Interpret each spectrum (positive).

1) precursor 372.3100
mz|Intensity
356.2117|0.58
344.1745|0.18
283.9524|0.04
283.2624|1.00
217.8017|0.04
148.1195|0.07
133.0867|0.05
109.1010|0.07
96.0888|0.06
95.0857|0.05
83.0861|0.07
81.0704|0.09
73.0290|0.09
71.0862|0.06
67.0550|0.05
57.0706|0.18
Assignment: Ion formula probably C21H42NO4+. (p = 0.63). Retention time: 10.5 min.
Peak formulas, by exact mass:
m/z 283.2624 C18H35O2+ (loss of C3H7NO2)
m/z 109.1010 C8H13+
m/z 95.0857 C7H11+
m/z 83.0861 C6H11+
m/z 81.0704 C6H9+
m/z 73.0290 C3H5O2+
m/z 71.0862 C5H11+
m/z 67.0550 C5H7+
m/z 57.0706 C4H9+

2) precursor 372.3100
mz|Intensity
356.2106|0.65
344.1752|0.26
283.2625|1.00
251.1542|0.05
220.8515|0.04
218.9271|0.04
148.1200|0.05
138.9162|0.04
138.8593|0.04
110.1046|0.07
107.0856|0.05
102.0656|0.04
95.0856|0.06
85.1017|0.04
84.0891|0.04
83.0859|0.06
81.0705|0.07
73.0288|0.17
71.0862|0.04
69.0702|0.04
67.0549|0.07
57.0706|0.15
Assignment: Ion formula probably C21H42NO4+. (p = 0.63). Retention time: 10.5 min.
Peak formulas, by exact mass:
m/z 283.2625 C18H35O2+ (loss of C3H7NO2)
m/z 107.0856 C8H11+
m/z 95.0856 C7H11+
m/z 83.0859 C6H11+
m/z 81.0705 C6H9+
m/z 73.0288 C3H5O2+
m/z 71.0862 C5H11+
m/z 67.0549 C5H7+
m/z 57.0706 C4H9+

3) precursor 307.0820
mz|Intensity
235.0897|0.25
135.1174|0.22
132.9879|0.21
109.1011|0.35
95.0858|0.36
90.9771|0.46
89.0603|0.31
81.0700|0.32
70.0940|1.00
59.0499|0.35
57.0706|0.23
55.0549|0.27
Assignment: Low-mass fragments fit 95.0858 C7H11+, 89.0603 C4H9O2+, 81.0700 C6H9+, 59.0499 C3H7O+, 57.0706 C4H9+, 55.0549 C4H7+. Commonly read as 89.0603 (polyethylene glycol unit), though other structures fit. Formula: undetermined. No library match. Retention time: 10.5 min.

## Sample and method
Source: Papio
Acquired on: Q Exactive
Study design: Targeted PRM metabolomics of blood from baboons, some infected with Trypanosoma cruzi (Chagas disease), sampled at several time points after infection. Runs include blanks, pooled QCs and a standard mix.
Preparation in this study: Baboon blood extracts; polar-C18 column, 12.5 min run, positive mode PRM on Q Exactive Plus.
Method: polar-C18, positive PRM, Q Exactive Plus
Material: blood
Study: Massive UTEP BB Pos PRM 04192019
Repository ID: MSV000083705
